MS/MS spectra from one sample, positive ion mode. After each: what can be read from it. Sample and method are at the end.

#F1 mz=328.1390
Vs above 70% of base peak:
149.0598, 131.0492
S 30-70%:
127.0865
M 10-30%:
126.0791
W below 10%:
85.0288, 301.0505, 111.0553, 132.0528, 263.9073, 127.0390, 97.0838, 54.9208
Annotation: [M+NH4]+ of C15H18O7; a weak lead is 1-O-trans-cinnamoyl-beta-D-glucopyranose, O=C(C=Cc1ccccc1)OC1OC(CO)C(O)C(O)C1O or something close to it. This ion alone may not settle the call. It comes off at 129 s.
Fragment ions: m/z 85.0288 C4H5O2+ | m/z 127.0390 C6H7O3+ | m/z 131.0492 C9H7O+ | m/z 149.0598 C9H9O2+

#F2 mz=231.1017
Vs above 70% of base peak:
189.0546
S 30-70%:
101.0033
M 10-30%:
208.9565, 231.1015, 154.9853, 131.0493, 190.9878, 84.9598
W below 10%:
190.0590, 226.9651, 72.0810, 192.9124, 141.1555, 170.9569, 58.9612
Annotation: Best ion formula, uncertain: C14H15O3+. This ion alone may not settle the call. It comes off at 72 s.
Fragment ions: m/z 131.0493 C9H7O+ | m/z 189.0546 C11H9O3+ (loss of C3H6) | m/z 231.1015 C14H15O3+ (precursor)

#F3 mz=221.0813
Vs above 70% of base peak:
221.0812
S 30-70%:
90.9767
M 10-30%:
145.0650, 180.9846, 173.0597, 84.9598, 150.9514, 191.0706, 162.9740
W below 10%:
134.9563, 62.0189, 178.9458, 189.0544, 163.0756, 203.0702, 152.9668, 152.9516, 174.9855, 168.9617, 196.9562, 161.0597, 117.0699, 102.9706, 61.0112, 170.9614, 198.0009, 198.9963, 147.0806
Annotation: Composition C12H13O4+; not identified further. It comes off at 54 s.

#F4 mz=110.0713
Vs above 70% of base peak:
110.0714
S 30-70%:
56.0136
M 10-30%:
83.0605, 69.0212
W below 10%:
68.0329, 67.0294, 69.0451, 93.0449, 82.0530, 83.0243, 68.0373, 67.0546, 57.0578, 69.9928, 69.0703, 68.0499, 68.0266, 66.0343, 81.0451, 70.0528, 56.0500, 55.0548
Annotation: C5H8N3+; most likely C5H7N3 as [M+H]+. No structure assigned. It comes off at 45 s.

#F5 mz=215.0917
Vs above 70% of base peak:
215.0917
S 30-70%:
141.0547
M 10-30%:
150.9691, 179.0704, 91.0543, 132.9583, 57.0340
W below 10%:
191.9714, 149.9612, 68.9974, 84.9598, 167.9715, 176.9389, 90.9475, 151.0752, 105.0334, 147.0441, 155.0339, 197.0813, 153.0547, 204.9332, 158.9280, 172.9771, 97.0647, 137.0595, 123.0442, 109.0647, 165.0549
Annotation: [M+H]+ of C10H14O5; a weak lead is annularin C, CCC(O)c1oc(=O)cc(OC)c1CO or something close to it. It comes off at 50 s.
Fragment ions: m/z 57.0340 C3H5O+ | m/z 68.9974 C3HO2+ | m/z 91.0543 C7H7+ | m/z 97.0647 C6H9O+ | m/z 105.0334 C7H5O+ | m/z 123.0442 C7H7O2+ (loss of C3H8O3) | m/z 137.0595 C8H9O2+ (loss of C2H6O3) | m/z 141.0547 C7H9O3+ (loss of C3H6O2) | m/z 147.0441 C9H7O2+ (loss of CH8O3) | m/z 151.0752 C9H11O2+ (loss of CH2O2 + H2O) | m/z 153.0547 C8H9O3+ (loss of C2H6O2) | m/z 155.0339 C7H7O4+ (loss of C3H8O) | m/z 179.0704 C10H11O3+ (loss of 2 H2O) | m/z 197.0813 C10H13O4+ (loss of H2O) | m/z 215.0917 C10H15O5+ (precursor)
Structure candidates for C10H14O5 [M+H]+, most likely first: 0.39 annularin C, CCC(O)c1oc(=O)cc(OC)c1CO | 0.03 COc1cc(=O)oc(C)c1C(O)C(C)O (in silico) | 0.58 none of these

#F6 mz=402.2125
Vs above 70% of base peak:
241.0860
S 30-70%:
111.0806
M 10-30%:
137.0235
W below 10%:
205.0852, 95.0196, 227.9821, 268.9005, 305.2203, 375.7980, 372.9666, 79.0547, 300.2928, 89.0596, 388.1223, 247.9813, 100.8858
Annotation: Composition C19H32NO8+; not identified further. This scan alone may not settle the call. Some main peaks are unassigned, so the spectrum may be mixed. It comes off at 174 s.

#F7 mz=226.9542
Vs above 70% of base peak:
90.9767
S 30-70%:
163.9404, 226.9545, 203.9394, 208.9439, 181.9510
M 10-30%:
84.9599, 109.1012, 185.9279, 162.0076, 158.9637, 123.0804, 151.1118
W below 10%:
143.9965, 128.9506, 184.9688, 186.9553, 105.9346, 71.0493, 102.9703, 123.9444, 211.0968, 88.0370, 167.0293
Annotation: Reads as inorganic or metal-containing ion. It comes off at 118 s.

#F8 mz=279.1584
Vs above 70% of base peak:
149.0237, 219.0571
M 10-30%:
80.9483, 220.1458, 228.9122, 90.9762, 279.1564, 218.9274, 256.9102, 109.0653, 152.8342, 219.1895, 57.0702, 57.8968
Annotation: Best ion formula, uncertain: C16H23O4+. This scan alone may not settle the call. It comes off at 175 s.

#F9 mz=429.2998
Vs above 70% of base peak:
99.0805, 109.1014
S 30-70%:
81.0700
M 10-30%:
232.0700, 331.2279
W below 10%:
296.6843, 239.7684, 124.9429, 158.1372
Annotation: Tentatively Ecdysone, CC(C(O)CCC(C)(C)O)C1CCC2(O)C3=CC(=O)C4CC(O)C(O)CC4(C)C3CCC12C (C27H44O6, [M+H-2H2O]+). It comes off at 173 s.
Fragment ions: m/z 81.0700 C6H9+ | m/z 99.0805 C6H11O+ | m/z 109.1014 C8H13+ | m/z 331.2279 C21H31O3+ (loss of C6H10O)
Structure candidates for C27H44O6 [M+H-2H2O]+, most likely first: 0.65 Ecdysone, CC(C(O)CCC(C)(C)O)C1CCC2(O)C3=CC(=O)C4CC(O)C(O)CC4(C)C3CCC12C | 0.35 none of these

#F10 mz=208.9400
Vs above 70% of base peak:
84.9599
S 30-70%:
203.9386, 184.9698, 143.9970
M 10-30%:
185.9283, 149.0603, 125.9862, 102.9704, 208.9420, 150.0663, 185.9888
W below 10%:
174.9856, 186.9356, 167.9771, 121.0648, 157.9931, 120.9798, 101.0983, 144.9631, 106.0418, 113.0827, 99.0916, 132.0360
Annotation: Reads as inorganic or metal-containing ion. It comes off at 172 s.

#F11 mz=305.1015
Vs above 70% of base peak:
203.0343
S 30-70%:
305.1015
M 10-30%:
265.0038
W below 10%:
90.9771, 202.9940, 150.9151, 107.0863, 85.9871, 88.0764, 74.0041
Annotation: Best ion formula, uncertain: C16H17O6+. It comes off at 154 s.
Fragment ions: m/z 107.0863 C8H11+ | m/z 203.0343 C11H7O4+ | m/z 305.1015 C16H17O6+ (precursor)
Structure candidates for C16H16O6 [M+H]+, most likely first: 0.46 Oxypeucedanin, CC(C)(O)C(O)COc1c2ccoc2cc2oc(=O)ccc12 | 0.54 none of these

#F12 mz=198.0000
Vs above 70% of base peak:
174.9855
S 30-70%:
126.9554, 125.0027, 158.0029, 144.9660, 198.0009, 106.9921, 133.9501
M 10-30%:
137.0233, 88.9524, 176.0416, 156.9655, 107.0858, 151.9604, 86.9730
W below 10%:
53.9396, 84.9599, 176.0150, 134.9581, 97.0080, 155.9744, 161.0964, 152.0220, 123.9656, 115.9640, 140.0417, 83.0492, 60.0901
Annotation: Reads as inorganic or metal-containing ion. It comes off at 102 s.

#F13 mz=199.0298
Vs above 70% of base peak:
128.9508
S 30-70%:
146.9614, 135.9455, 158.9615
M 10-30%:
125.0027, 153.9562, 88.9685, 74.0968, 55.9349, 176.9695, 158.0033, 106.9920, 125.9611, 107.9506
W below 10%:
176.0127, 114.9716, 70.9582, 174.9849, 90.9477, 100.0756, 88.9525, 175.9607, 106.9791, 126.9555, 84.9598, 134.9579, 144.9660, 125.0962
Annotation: Reads as inorganic or metal-containing ion. It comes off at 79 s.

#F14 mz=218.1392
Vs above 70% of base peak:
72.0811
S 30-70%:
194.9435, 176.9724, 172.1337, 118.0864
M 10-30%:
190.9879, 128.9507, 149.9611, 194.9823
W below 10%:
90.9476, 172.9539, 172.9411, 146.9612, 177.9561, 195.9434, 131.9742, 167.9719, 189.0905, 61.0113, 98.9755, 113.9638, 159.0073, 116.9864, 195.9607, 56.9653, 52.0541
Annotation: Mass differences fit CH2O2 to 172.1337, C6H10O4 to 72.0811. Small ions: 172.1337 C9H18NO2+, 118.0864 C5H12NO2+, 72.0811 C4H10N+. No confident formula. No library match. It comes off at 78 s.

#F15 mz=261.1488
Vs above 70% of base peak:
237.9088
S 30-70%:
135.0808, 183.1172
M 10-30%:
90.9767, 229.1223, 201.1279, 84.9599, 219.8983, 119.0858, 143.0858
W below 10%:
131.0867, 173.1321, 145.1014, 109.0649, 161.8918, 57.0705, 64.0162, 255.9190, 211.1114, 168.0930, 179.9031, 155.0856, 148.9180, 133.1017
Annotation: Best ion formula, uncertain: C16H21O3+. Some main peaks are unassigned, so the spectrum may be mixed. It comes off at 165 s.

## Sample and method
MS platform: Q-Exactive plus
Dose: concentration level 2
Material: NIH standard mixture
Method: MS1 resolution 35K, TOP4
Run type: standard
Title: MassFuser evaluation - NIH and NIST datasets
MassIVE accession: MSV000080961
